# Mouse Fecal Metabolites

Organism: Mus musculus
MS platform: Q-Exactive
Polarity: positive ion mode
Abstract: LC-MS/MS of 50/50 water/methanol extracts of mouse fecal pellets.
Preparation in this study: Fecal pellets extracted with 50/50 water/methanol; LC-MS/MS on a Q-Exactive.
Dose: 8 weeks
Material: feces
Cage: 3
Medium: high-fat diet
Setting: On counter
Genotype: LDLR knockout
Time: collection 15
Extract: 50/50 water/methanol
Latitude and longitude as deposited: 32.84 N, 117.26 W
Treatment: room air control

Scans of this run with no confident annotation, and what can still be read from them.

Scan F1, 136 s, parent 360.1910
[70.0654, 100] = C4H8N+;
[86.0964, 49] = C5H12N+;
[213.1234, 37] = C10H17N2O3+ (C9H9NO lost);
[120.0808, 36] = C8H10N+;
[217.1337, 31] = C13H17N2O+ (C6H9NO3 lost);
[200.1397, 23] = C9H18N3O2+ (C10H8O2 lost);
[245.1280, 19] = C14H17N2O2+ (C5H9NO2 lost);
[72.0810, 17] = C4H10N+;
[116.0706, 15] = C5H10NO2+;
[215.1392, 12] = C10H19N2O3+ (C9H7NO lost);
[129.1023, 8] = C6H13N2O+;
[169.1337, 8] = C9H17N2O+ (C10H9NO3 lost);
[188.0704, 7] = C11H10NO2+ (C8H16N2O2 lost);
[183.1129, 7] = C9H15N2O2+ (C10H11NO2 lost);
[155.1179, 6] = C8H15N2O+;
[263.1388, 6] = C14H19N2O3+ (C5H7NO lost);
[214.1266, 5];
[201.1260, 5];
[228.1341, 5] = C10H18N3O3+ (C9H8O lost);
[201.1452, 5];
[360.1914, 4] = C19H26N3O4+ precursor;
[218.1377, 4];
[87.0996, 4];
[141.1025, 4] = C7H13N2O+;
[71.0687, 4];
[132.1022, 4];
[246.1354, 4];
[197.1292, 3]
Interpretation: [M+H]+ of C19H25N3O4; probably Phe-Pro-Pro, NC(Cc1ccccc1)C(=O)N1CCCC1C(=O)N1CCCC1C(=O)O or a near isomer.
Candidates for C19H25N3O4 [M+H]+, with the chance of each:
- Phe-Pro-Pro, NC(Cc1ccccc1)C(=O)N1CCCC1C(=O)N1CCCC1C(=O)O 0.75
- none of these 0.25

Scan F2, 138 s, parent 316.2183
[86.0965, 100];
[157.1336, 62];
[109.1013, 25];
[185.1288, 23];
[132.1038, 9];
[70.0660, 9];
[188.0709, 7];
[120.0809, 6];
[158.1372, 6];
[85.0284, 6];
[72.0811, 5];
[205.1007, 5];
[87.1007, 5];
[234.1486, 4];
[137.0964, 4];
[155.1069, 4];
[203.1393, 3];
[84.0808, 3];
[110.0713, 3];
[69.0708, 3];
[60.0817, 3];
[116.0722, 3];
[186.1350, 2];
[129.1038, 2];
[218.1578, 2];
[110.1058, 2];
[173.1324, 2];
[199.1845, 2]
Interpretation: Fragments with one fitting formula: 109.1013 C8H13+, 86.0965 C5H12N+, 85.0284 C4H5O2+, 72.0811 C4H10N+, 70.0660 C4H8N+. Often a marker: 86.0965 (leucine or isoleucine immonium); isomers are possible.

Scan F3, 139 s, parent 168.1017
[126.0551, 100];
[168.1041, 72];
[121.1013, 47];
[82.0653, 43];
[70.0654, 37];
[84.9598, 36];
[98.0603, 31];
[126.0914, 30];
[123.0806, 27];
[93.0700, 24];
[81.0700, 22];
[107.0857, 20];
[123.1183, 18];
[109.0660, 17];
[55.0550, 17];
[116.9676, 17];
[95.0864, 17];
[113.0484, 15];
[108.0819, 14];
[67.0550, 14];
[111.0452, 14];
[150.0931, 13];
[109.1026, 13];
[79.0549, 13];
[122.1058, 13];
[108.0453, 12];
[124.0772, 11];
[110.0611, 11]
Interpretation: Mass differences fit C2H2O to 126.0914, C3H6 to 126.0551, CH3NO to 123.0806, C2H5NO2 to 93.0700. Candidate ion formulas, none certain: C9H14NO2+ (score 0.89, explains 71%). Top candidate: [M+H]+ of C9H13NO2. Assuming C9H14NO2+: fragments: 126.0914 C7H12NO+, 126.0551 C6H8NO2+, 123.0806 C8H11O+, 110.0611 C6H8NO+, 108.0453 C6H6NO+, 107.0857 C8H11+, 98.0603 C5H8NO+, 95.0864 C7H11+, 93.0700 C7H9+, 82.0653 C5H8N+, 81.0700 C6H9+, 79.0549 C6H7+, 70.0654 C4H8N+, 67.0550 C5H7+, 55.0550 C4H7+.

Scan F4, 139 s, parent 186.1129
[126.0915, 100] = C7H12NO+ (C2H4O2 lost);
[126.0552, 76] = C6H8NO2+ (C3H8O lost);
[88.0216, 48];
[186.1129, 41] = C9H16NO3+ precursor;
[84.0453, 32] = C4H6NO+ (C5H10O2 lost);
[163.9404, 28];
[83.0856, 24] = C6H11+ (C3H5NO3 lost);
[55.9349, 24];
[181.9511, 21];
[144.0656, 19] = C6H10NO3+ (C3H6 lost);
[128.9509, 17];
[140.1072, 17] = C8H14NO+ (CH2O2 lost);
[123.9457, 16];
[86.0973, 16] = C5H12N+ (C4H4O3 lost);
[90.9475, 12];
[105.9351, 12];
[85.0285, 11] = C4H5O2+ (C5H11NO lost);
[55.0547, 11] = C4H7+ (C5H9NO3 lost);
[72.0810, 10] = C4H10N+ (C5H6O3 lost);
[146.9617, 10];
[127.0965, 10];
[70.0661, 9] = C4H8N+ (C5H8O3 lost);
[95.0865, 8] = C7H11+ (C2H5NO3 lost);
[84.0817, 8] = C5H10N+ (C4H6O3 lost);
[81.0709, 7] = C6H9+ (C3H7NO3 lost);
[84.9607, 7];
[135.9473, 7];
[127.0599, 7]
Interpretation: Ion C9H16NO3+, likely [M+H]+ of C9H15NO3; structure open.

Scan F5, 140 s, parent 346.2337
[86.0965, 100] = C5H12N+;
[187.1444, 77] = C9H19N2O2+ (C7H13NO3 lost);
[215.1390, 31] = C10H19N2O3+ (C6H13NO2 lost);
[72.0810, 18] = C4H10N+;
[249.1092, 17];
[74.0603, 17] = C3H8NO+;
[233.1495, 14] = C10H21N2O4+ (C6H11NO lost);
[70.0654, 13] = C4H8N+;
[87.0997, 13];
[142.1228, 11] = C8H16NO+;
[186.1682, 10];
[101.0710, 9] = C4H9N2O+;
[301.1783, 9];
[185.1649, 9] = C10H21N2O+ (C6H11NO4 lost);
[132.1021, 9] = C6H14NO2+;
[188.1478, 8];
[120.0811, 7] = C8H10N+;
[84.0809, 6] = C5H10N+;
[265.1581, 6];
[84.0446, 5] = C4H6NO+;
[143.1181, 5] = C7H15N2O+;
[180.1041, 5];
[283.1735, 5];
[116.0720, 4];
[199.1840, 4];
[126.0233, 4];
[216.1457, 4];
[107.0868, 4]
Interpretation: [M+H]+ of C16H31N3O5; a weak lead is Thr-Leu-Ile, CCC(C)C(NC(=O)C(CC(C)C)NC(=O)C(N)C(C)O)C(=O)O or something close to it.

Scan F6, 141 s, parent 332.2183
[173.1286, 100] = C8H17N2O2+ (C7H13NO3 lost);
[86.0964, 44] = C5H12N+;
[201.1236, 23] = C9H17N2O3+ (C6H13NO2 lost);
[174.1322, 12];
[87.0554, 9] = C3H7N2O+;
[132.1021, 7] = C6H14NO2+;
[60.0448, 6] = C2H6NO+;
[70.0653, 5] = C4H8N+;
[128.1071, 5] = C7H14NO+;
[72.0810, 4];
[120.0808, 4];
[269.1895, 3];
[85.0284, 3];
[315.2364, 3];
[202.1271, 3];
[84.0809, 2];
[95.0856, 2];
[145.1032, 2];
[245.1854, 2];
[87.1006, 2]
Interpretation: [M+H]+ of C15H29N3O5; a weak lead is Ser-Ile-Leu, CCC(C)C(NC(=O)C(N)CO)C(=O)NC(CC(C)C)C(=O)O or something close to it. Class: Carboxylic acids and derivatives.

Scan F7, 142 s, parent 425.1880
[70.0654, 100] = C4H8N+;
[86.0964, 54] = C5H12N+;
[112.0757, 50] = C6H10NO+;
[305.1489, 43] = C16H21N2O4+ (C4H8O4 lost);
[116.0706, 40] = C5H10NO2+;
[120.0809, 36] = C8H10N+;
[162.0913, 33] = C10H12NO+;
[72.0810, 33] = C4H10N+;
[229.1547, 19] = C11H21N2O3+ (C9H8O5 lost);
[279.1327, 16] = C14H19N2O4+ (C6H10O4 lost);
[136.0758, 15] = C8H10NO+;
[84.0808, 15] = C5H10N+;
[215.1386, 12] = C10H19N2O3+;
[389.1777, 12];
[263.1436, 11] = C19H19O+ (CH10N2O7 lost);
[84.0453, 9] = C4H6NO+;
[110.0725, 9];
[129.1037, 8];
[104.0539, 8];
[306.1575, 8];
[130.0877, 7];
[146.0652, 7];
[183.1522, 6];
[169.1353, 6];
[147.1143, 5];
[185.1661, 5] = C10H21N2O+;
[390.1787, 5];
[257.1656, 4]
Interpretation: Best ion formula, uncertain: C20H29N2O8+. A better scan would help confirm this.

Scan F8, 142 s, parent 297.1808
[139.0504, 100] = C6H7N2O2+ (C9H18O2 lost);
[297.1804, 58] = C15H25N2O4+ precursor;
[121.0397, 9] = C6H5N2O+ (C9H20O3 lost);
[140.0543, 7];
[81.0700, 5] = C6H9+;
[86.0965, 5] = C5H12N+;
[71.0858, 4] = C5H11+;
[141.1277, 4];
[71.0495, 4];
[99.0804, 2];
[70.0654, 2]
Interpretation: Best ion formula, uncertain: C15H25N2O4+. Another ion of the same compound would help confirm this.

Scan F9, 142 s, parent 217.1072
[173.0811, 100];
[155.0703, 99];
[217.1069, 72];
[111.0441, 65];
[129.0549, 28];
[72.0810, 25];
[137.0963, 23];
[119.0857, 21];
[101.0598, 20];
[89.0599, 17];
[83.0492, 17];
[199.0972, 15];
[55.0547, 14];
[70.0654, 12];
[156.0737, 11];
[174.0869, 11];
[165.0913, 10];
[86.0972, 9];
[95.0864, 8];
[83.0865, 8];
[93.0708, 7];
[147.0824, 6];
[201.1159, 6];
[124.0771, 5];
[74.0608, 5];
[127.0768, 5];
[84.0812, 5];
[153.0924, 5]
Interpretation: Mass differences fit H2O to 199.0972, C6H10O5 to 55.0547. Fragments with one fitting formula: 95.0864 C7H11+, 93.0708 C7H9+, 89.0599 C4H9O2+, 86.0972 C5H12N+, 83.0865 C6H11+, 74.0608 C3H8NO+, 72.0810 C4H10N+, 70.0654 C4H8N+, 55.0547 C4H7+. Often a marker: 89.0599 (polyethylene glycol unit); isomers are possible.

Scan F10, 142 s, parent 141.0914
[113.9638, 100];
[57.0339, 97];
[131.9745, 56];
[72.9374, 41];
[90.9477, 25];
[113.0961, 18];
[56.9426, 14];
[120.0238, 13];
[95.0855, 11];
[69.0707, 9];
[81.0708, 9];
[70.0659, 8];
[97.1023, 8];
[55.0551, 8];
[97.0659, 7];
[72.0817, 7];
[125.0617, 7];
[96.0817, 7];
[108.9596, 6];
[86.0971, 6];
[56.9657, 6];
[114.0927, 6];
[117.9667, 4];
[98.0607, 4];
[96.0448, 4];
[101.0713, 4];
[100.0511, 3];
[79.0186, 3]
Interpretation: The ion is C8H13O2+. Much of the strong signal is not assigned to this ion.

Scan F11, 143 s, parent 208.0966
[120.0809, 100] = C8H10N+ (C3H4O3 lost);
[166.0862, 23] = C9H12NO2+ (C2H2O lost);
[149.0617, 10];
[162.0937, 10];
[121.0842, 9];
[150.0680, 6];
[192.1048, 5];
[191.1093, 4];
[164.1090, 4];
[86.0972, 4];
[184.9717, 3];
[73.0654, 3];
[162.0558, 2];
[167.0718, 2];
[124.0768, 2];
[84.0815, 2]
Interpretation: Tentatively N-acetylphenylalanine, CC(=O)NC(Cc1ccccc1)C(=O)O (C11H13NO3, [M+H]+).
Candidates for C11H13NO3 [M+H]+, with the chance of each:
- N-acetylphenylalanine, CC(=O)NC(Cc1ccccc1)C(=O)O 0.63
- none of these 0.37

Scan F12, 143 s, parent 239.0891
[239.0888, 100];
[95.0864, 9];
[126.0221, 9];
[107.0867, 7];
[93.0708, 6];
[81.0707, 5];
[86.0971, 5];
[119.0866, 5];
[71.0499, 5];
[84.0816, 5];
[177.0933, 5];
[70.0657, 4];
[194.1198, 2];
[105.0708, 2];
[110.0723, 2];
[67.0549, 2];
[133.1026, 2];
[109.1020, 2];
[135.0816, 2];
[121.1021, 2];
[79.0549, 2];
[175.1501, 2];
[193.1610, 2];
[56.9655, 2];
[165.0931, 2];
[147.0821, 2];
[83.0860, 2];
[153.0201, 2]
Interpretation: Fragments with one fitting formula: 109.1020 C8H13+, 107.0867 C8H11+, 95.0864 C7H11+, 93.0708 C7H9+, 86.0971 C5H12N+, 83.0860 C6H11+, 81.0707 C6H9+, 79.0549 C6H7+, 71.0499 C4H7O+, 70.0657 C4H8N+, 67.0549 C5H7+. Often a marker: 86.0971 (leucine or isoleucine immonium), 70.0657 (proline immonium); isomers are possible.

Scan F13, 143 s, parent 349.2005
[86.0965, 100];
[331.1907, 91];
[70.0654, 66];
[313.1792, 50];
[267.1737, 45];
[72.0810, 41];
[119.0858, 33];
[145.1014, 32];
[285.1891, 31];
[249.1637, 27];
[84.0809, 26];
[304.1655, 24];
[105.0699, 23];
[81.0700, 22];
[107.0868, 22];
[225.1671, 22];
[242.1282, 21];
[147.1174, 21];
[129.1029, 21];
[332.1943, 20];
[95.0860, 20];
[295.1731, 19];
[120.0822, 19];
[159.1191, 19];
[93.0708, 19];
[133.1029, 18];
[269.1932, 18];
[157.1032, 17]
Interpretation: Mass differences fit H2O to 331.1907, 2 H2O to 313.1792. Fragments with one fitting formula: 147.1174 C11H15+, 145.1014 C11H13+, 129.1029 C6H13N2O+, 119.0858 C9H11+, 105.0699 C8H9+, 95.0860 C7H11+, 93.0708 C7H9+, 86.0965 C5H12N+, 84.0809 C5H10N+, 81.0700 C6H9+, 72.0810 C4H10N+, 70.0654 C4H8N+. Often a marker: 86.0965 (leucine or isoleucine immonium), 84.0809 (lysine or pipecolate immonium), 70.0654 (proline immonium); isomers are possible.

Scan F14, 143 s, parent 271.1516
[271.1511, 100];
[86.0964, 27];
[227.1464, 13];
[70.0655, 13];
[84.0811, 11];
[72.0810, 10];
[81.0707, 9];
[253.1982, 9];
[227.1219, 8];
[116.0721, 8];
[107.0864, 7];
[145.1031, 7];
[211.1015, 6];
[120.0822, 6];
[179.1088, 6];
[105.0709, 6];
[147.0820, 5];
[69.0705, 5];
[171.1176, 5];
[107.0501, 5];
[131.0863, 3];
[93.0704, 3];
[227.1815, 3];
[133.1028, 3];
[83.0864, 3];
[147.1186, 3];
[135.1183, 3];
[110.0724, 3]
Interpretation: Fragments with one fitting formula: 171.1176 C13H15+, 131.0863 C10H11+, 107.0864 C8H11+, 105.0709 C8H9+, 93.0704 C7H9+, 86.0964 C5H12N+, 84.0811 C5H10N+, 83.0864 C6H11+, 81.0707 C6H9+, 72.0810 C4H10N+, 70.0655 C4H8N+, 69.0705 C5H9+. Often a marker: 86.0964 (leucine or isoleucine immonium), 84.0811 (lysine or pipecolate immonium), 70.0655 (proline immonium); isomers are possible.

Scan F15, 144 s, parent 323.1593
[164.0705, 100] = C9H10NO2+ (C7H13NO3 lost);
[182.0814, 81] = C9H12NO3+ (C7H11NO2 lost);
[124.0759, 19] = C7H10NO+ (C9H13NO4 lost);
[165.0741, 9];
[136.0759, 9] = C8H10NO+ (C8H13NO4 lost);
[183.0848, 8]
Interpretation: Best ion formula, uncertain: C16H23N2O5+.

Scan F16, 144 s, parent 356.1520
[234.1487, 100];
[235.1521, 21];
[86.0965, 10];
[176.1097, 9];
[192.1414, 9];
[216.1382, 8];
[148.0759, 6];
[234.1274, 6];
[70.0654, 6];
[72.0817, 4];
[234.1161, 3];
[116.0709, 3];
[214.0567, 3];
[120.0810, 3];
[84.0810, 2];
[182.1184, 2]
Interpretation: Candidate ion formulas, none certain: C17H26NO5S+ (score 0.53, explains 97%). Top candidate: [M+H]+ of C17H25NO5S. Assuming C17H26NO5S+: main product ions: 234.1487 C14H20NO2+, 216.1382 C14H18NO+, 192.1414 C9H22NOS+, 176.1097 C8H18NOS+, 148.0759 C9H10NO+, 86.0965 C5H12N+, 72.0817 C4H10N+, 70.0654 C4H8N+.

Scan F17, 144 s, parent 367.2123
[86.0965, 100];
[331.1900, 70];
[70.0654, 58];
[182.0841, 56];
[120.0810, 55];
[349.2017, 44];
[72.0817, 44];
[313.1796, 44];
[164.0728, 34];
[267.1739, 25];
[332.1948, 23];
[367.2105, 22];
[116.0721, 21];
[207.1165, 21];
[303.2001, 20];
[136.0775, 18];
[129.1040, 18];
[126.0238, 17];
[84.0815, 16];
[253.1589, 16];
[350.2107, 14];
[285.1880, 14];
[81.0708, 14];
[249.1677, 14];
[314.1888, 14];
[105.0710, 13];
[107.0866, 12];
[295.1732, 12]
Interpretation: Mass differences fit H2O to 349.2017, 2 H2O to 331.1900, 3 H2O to 313.1796. Fragments with one fitting formula: 120.0810 C8H10N+, 107.0866 C8H11+, 105.0710 C8H9+, 86.0965 C5H12N+, 84.0815 C5H10N+, 81.0708 C6H9+, 72.0817 C4H10N+, 70.0654 C4H8N+. Often a marker: 120.0810 (phenylalanine immonium), 86.0965 (leucine or isoleucine immonium), 84.0815 (lysine or pipecolate immonium); isomers are possible. Candidate ion formulas, none certain: C21H27N4O2+ (score 0.49, explains 72%).

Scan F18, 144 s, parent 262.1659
[116.0721, 100];
[120.0810, 92] = C8H10N+ (C4H14O5 lost);
[70.0654, 79] = C4H8N+ (C8H16O5 lost);
[86.0973, 43] = C5H12N+ (C7H12O5 lost);
[84.0814, 16] = C5H10N+ (C7H14O5 lost);
[57.0707, 10] = C4H9+;
[104.0535, 10];
[81.0706, 8] = C6H9+ (C6H15NO5 lost);
[245.1408, 8];
[216.1257, 8];
[85.0292, 8] = C4H5O2+ (C8H19NO3 lost);
[95.0865, 8] = C7H11+ (C5H13NO5 lost);
[121.1027, 7];
[109.1020, 7] = C8H13+ (C4H11NO5 lost);
[91.0549, 7] = C7H7+ (C5H17NO5 lost);
[123.1183, 7];
[145.1025, 7];
[56.9656, 7];
[181.1246, 7];
[126.0230, 7];
[79.0550, 6] = C6H7+ (C6H17NO5 lost);
[69.0706, 6] = C5H9+ (C7H15NO5 lost);
[102.0556, 6] = C4H8NO2+ (C8H16O3 lost);
[119.0870, 6];
[124.0773, 6];
[93.0708, 6] = C7H9+ (C5H15NO5 lost);
[123.0820, 6];
[163.0796, 5]
Interpretation: The ion is C12H24NO5+. Class: Carboxylic acids and derivatives.

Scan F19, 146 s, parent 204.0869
[126.0552, 100] = C6H8NO2+ (C2H6O3 lost);
[56.9652, 68];
[84.0445, 53] = C4H6NO+ (C4H8O4 lost);
[138.0553, 52] = C7H8NO2+ (CH6O3 lost);
[188.0738, 33];
[144.0656, 26] = C6H10NO3+ (C2H4O2 lost);
[146.0623, 20];
[169.1021, 19];
[175.0778, 17];
[60.0454, 15] = C2H6NO+ (C6H8O4 lost);
[119.0871, 12];
[98.0609, 12] = C5H8NO+ (C3H6O4 lost);
[120.0824, 12];
[84.0817, 12] = C5H10N+ (C3H4O5 lost);
[186.0780, 10];
[204.0892, 7];
[96.0451, 7] = C5H6NO+ (C3H8O4 lost);
[86.0971, 6] = C5H12N+ (C3H2O5 lost);
[116.0541, 6];
[105.0709, 6];
[145.1025, 5];
[159.1181, 5];
[160.0774, 5];
[99.0451, 5] = C5H7O2+ (C3H7NO3 lost);
[81.0707, 5] = C6H9+ (C2H5NO5 lost);
[97.9919, 5];
[145.0664, 4];
[95.0864, 4] = C7H11+ (CH3NO5 lost)
Interpretation: [M+H-H2O]+ of C8H15NO6; a weak lead is N-acetylglucosamine, CC(=O)NC1C(O)OC(CO)C(O)C1O or something close to it. Class: Organooxygen compounds.
Candidates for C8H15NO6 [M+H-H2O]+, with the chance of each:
- N-acetylglucosamine, CC(=O)NC1C(O)OC(CO)C(O)C1O 0.36
- N-Acetyl-D-Mannosamine, CC(=O)NC(C=O)C(O)C(O)C(O)CO 0.04
- CC(=O)NC1C(O)C(O)OC(CO)C1O 0.03
- none of these 0.57
